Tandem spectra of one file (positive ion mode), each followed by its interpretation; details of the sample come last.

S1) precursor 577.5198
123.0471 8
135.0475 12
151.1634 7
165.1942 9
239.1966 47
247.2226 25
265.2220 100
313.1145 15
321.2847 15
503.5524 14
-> Tentative composition C37H69O4+. A better scan would help confirm this. Some main peaks are unassigned, so the spectrum may be mixed. Retention time: 1733 s.

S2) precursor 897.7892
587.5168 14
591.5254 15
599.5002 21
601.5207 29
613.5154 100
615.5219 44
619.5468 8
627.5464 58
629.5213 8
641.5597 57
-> Tentative composition C56H106NaO6+. This ion alone may not settle the call. Retention time: 1734 s.

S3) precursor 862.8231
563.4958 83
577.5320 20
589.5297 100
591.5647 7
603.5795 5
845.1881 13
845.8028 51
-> Tentative composition C55H108NO5+. Retention time: 1735 s.

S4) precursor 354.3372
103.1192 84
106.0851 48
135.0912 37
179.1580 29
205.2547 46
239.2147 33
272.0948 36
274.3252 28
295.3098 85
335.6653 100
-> Tentative composition C22H44NO2+. Some main peaks are unassigned, so the spectrum may be mixed. Retention time: 1736 s.

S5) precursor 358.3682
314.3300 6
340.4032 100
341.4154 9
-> Tentative composition C22H48NO2+. Some main peaks are unassigned, so the spectrum may be mixed. Retention time: 1737 s.

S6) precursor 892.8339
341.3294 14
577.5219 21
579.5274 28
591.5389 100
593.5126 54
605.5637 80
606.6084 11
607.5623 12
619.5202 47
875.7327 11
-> Ion formula C56H110NO6+; adduct and structure open. Retention time: 1737 s.

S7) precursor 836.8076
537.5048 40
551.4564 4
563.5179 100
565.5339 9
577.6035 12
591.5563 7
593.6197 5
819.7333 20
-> Tentative composition C53H106NO5+. Some main peaks are unassigned, so the spectrum may be mixed. Retention time: 1738 s.

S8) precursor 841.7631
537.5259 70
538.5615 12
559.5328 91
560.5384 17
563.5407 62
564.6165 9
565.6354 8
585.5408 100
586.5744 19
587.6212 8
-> Tentative composition C53H102NaO5+. This ion alone may not settle the call. Retention time: 1739 s.

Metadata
Organism or sample type: Homo sapiens
Mass spectrometer: LTQ Orbitrap Velos
Treatment: viral protein NSP2 plasmid
Time: 48 h
Material: cells
Strain: HEK293T
Data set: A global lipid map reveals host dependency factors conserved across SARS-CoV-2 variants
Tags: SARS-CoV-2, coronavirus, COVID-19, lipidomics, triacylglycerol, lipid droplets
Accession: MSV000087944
